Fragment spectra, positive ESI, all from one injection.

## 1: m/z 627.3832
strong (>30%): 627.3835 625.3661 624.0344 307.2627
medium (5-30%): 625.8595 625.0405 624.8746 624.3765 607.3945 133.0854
Tentative composition C35H56NaO8+. A better scan would help confirm this. RT = 347 s

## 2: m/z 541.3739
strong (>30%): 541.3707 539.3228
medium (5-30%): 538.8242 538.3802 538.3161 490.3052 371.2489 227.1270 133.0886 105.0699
By mass alone: 105.0699 C8H9+. Formula: undetermined. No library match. RT = 357 s

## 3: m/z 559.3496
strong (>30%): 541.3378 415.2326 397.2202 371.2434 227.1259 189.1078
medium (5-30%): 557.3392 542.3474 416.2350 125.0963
Tentative composition C29H51O10+. Estimated probability 0.81. RT = 369 s.
Peaks:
- 125.0963 C8H13O+
- 371.2434 C20H35O6+
- 397.2202 C21H33O7+
- 415.2326 C21H35O8+
- 541.3378 C29H49O9+

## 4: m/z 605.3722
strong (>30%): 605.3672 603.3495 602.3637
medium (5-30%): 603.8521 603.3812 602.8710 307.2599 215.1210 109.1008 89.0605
By mass alone: 109.1008 C8H13+. Formula: undetermined. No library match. RT = 347 s

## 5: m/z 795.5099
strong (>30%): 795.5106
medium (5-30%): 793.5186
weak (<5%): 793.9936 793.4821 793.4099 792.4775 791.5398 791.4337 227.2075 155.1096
Tentative composition C38H76NaO15+. This ion alone may not settle the call. RT = 365 s

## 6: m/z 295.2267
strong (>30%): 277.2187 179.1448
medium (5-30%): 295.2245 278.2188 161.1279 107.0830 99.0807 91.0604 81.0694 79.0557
The ion is C18H31O3+. A better scan would help confirm this. RT = 353 s

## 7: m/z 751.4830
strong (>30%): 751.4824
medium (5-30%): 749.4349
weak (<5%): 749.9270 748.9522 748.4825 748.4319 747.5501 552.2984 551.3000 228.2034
Tentative composition C36H72NaO14+. A better scan would help confirm this. RT = 365 s

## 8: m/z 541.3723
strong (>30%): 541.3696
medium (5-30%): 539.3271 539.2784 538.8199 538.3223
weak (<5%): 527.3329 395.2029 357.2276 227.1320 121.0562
Formula: undetermined. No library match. RT = 356 s

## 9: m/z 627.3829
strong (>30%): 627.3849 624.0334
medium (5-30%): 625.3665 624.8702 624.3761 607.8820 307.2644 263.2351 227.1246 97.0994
Formula: undetermined. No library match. RT = 348 s

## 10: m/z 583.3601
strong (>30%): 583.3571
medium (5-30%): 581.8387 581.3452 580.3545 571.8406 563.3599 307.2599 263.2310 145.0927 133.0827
Tentative composition C33H52NaO7+. RT = 348 s

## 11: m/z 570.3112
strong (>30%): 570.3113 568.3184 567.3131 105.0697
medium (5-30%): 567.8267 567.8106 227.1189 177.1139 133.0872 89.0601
By mass alone: 105.0697 C8H9+, 89.0601 C4H9O2+. Formula: undetermined. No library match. RT = 358 s

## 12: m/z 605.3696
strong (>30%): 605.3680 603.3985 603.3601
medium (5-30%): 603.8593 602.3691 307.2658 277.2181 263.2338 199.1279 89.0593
Tentative composition C34H53O9+. A better scan would help confirm this. RT = 348 s

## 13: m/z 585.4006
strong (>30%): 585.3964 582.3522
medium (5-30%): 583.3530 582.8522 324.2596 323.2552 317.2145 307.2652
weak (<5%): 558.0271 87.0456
Formula: undetermined. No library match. RT = 356 s

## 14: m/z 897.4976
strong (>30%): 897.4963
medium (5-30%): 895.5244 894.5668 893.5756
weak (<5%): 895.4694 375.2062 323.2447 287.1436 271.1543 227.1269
Tentative composition C48H74NaO14+. A better scan would help confirm this. RT = 357 s

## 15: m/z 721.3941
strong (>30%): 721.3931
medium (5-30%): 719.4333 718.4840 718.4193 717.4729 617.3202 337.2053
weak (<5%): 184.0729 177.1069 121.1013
By mass alone: 121.1013 C9H13+. Formula: undetermined. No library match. RT = 361 s

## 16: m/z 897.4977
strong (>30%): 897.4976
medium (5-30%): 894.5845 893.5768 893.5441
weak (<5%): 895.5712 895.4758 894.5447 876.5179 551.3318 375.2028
Tentative composition C48H74NaO14+. A better scan would help confirm this. RT = 359 s

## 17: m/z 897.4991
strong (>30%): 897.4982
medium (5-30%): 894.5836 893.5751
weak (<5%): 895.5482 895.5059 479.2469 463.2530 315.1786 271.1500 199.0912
Tentative composition C48H74NaO14+. A better scan would help confirm this. RT = 361 s

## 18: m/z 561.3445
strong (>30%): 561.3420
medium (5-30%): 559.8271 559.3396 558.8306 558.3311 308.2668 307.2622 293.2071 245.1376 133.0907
Tentative composition C32H49O8+. A better scan would help confirm this. RT = 347 s

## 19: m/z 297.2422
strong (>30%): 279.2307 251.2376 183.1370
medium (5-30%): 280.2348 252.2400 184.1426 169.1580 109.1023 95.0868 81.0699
Ion C18H33O3+, likely [M+H]+ of C18H32O3; structure open. Estimated probability 0.82. RT = 372 s.
Peaks:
- 81.0699 C6H9+
- 169.1580 C11H21O+
- 183.1370 C11H19O2+
- 251.2376 C17H31O+
- 279.2307 C18H31O2+

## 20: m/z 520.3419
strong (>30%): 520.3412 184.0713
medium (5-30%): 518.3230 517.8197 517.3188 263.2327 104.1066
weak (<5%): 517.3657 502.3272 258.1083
Ion C26H51NO7P+, likely [M+H]+ of C26H50NO7P; structure open. RT = 350 s

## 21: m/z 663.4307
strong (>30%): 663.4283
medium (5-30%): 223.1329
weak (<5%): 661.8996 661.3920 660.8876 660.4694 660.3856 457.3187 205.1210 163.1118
Tentative composition C32H64NaO12+. This ion alone may not settle the call. RT = 365 s

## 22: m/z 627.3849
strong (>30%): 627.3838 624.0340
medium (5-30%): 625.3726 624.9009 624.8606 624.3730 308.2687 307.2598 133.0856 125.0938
Tentative composition C35H56NaO8+. A better scan would help confirm this. RT = 349 s

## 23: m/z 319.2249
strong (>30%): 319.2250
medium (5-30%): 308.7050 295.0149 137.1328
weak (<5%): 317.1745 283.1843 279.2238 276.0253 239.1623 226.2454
The ion is C18H32NaO3+. This ion alone may not settle the call. RT = 371 s

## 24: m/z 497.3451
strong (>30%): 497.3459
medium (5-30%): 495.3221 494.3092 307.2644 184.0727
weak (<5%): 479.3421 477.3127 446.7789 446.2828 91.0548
By mass alone: 91.0548 C7H7+. Commonly read as 91.0548 (benzyl or tropylium), though other structures fit. Formula: undetermined. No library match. RT = 356 s

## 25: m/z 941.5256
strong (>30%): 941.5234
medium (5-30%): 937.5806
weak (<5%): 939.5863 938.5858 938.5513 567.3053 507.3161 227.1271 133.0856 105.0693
By mass alone: 133.0856 C6H13O3+, 105.0693 C8H9+. Commonly read as 133.0856 (polyethylene glycol unit), though other structures fit. Formula: undetermined. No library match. RT = 360 s

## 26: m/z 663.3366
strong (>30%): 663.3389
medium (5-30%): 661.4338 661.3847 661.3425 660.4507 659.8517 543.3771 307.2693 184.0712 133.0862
By mass alone: 133.0862 C6H13O3+. Commonly read as 133.0862 (polyethylene glycol unit), though other structures fit. Formula: undetermined. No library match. RT = 350 s

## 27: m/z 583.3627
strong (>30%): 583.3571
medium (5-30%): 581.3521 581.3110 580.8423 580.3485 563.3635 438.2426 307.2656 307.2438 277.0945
Tentative composition C33H52NaO7+. A better scan would help confirm this. RT = 348 s

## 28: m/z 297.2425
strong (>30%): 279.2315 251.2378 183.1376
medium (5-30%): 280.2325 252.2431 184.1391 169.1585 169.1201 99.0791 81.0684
The ion is C18H33O3+. A better scan would help confirm this. RT = 371 s

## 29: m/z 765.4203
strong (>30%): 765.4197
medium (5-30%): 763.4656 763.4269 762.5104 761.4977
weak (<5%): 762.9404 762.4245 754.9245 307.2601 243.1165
Tentative composition C42H62NaO11+. A better scan would help confirm this. RT = 361 s

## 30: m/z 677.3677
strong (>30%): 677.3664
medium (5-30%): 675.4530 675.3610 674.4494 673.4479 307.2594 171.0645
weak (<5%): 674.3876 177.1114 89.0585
Formula: undetermined. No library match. RT = 362 s

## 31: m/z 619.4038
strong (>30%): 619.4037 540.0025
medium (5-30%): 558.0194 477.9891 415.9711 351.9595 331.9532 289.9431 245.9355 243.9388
Tentative composition C30H60NaO11+. A better scan would help confirm this. RT = 367 s

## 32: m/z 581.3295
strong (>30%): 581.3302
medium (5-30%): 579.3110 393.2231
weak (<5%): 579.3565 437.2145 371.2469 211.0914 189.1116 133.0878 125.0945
The ion is C29H50NaO10+. A better scan would help confirm this. RT = 368 s

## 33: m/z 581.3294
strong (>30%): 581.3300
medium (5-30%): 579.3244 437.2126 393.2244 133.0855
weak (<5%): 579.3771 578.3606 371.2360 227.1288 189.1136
The ion is C29H50NaO10+. A better scan would help confirm this. RT = 370 s

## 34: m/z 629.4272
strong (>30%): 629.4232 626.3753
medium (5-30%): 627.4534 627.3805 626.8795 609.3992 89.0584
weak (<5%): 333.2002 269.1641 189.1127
Formula: undetermined. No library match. RT = 355 s
